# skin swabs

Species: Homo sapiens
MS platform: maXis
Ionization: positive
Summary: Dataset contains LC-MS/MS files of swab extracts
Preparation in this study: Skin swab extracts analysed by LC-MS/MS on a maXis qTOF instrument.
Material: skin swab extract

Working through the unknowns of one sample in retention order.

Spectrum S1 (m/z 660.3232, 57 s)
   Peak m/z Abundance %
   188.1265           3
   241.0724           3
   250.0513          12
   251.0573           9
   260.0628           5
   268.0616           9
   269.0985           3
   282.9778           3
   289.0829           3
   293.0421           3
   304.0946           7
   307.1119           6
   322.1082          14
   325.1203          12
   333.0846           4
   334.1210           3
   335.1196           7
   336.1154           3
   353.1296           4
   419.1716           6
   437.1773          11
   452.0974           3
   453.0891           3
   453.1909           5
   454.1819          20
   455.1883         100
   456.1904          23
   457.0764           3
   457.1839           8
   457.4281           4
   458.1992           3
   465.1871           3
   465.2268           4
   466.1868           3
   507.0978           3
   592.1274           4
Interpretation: Tentative formulas, best first: C31H50NO14+ 0.22.

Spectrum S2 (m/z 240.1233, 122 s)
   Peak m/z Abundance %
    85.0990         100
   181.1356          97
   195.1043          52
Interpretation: Tentative composition C10H19NNaO4+. Another ion of the same compound would help confirm this.

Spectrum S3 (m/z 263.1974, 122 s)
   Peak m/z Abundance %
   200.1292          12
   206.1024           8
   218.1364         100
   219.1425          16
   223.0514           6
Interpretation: Tentative formulas, best first: C12H27N2O4+ 0.11.

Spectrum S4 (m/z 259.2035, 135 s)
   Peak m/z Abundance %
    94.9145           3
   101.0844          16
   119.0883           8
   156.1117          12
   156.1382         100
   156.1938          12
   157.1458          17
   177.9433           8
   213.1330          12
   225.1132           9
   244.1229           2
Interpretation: Tentative composition C13H27N2O3+. This scan alone may not settle the call.
Fragment ions: 156.1382: C9H18NO+

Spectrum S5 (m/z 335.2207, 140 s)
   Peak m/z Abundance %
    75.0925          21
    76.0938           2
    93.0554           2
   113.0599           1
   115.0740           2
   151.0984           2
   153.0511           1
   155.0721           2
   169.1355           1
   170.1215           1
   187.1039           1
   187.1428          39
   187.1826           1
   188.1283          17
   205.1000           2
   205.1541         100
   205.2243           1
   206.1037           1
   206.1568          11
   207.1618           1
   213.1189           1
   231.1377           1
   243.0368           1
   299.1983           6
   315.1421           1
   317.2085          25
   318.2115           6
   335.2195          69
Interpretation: Tentatively CC(C)(CO)C(O)C(=O)NCCCNC(=O)C(O)C(C)(C)CO (C15H30N2O6, [M+H]+).
Chance of each structure for C15H30N2O6 [M+H]+: CC(C)(CO)C(O)C(=O)NCCCNC(=O)C(O)C(C)(C)CO 68%; CC(C)(CO)CC(=O)NCC(O)CNC(=O)C(O)C(C)(C)CO 6%; not listed 26%
Fragment ions: 335.2195: C15H31N2O6+ (precursor); 317.2085: C15H29N2O5+; 299.1983: C15H27N2O4+; 205.1541: C9H21N2O3+; 188.1283: C9H18NO3+; 187.1428: C9H19N2O2+; 75.0925: C3H11N2+

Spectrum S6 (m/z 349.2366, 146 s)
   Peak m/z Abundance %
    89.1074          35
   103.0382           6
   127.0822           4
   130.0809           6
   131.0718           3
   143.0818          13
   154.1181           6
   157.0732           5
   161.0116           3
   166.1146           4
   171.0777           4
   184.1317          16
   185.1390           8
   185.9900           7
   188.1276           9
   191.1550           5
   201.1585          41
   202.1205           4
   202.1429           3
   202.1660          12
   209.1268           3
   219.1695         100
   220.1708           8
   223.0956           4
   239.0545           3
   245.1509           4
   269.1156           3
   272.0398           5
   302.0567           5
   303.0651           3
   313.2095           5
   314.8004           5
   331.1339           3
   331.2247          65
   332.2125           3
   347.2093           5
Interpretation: Tentative formulas, best first: C16H33N2O6+ 0.47. Losses from the precursor: H2O to 331.2247. By mass alone: 103.0382 C4H7O3+, 89.1074 C4H13N2+.

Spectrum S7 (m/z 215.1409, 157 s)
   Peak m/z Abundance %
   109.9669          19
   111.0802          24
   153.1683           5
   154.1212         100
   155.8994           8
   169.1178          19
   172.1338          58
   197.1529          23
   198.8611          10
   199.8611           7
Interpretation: Likely formula C10H18N2O3 ([M+H]+, ion C10H19N2O3+). This scan alone may not settle the call.
Chance of each structure for C10H18N2O3 [M+H]+: Dethiobiotin, CC1NC(=O)NC1CCCCCC(=O)O 35%; 2-[1-[(carbamoylamino)methyl]cyclohexyl]acetic acid, NC(=O)NCC1(CC(=O)O)CCCCC1 14%; not listed 51%
Fragment ions: 172.1338: C9H18NO2+; 154.1212: C9H16NO+; 111.0802: C7H11O+

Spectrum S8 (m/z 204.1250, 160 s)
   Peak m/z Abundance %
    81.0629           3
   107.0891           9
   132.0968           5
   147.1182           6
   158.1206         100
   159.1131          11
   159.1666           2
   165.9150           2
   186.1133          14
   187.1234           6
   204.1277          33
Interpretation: The ion is C9H18NO4+. This scan alone may not settle the call.
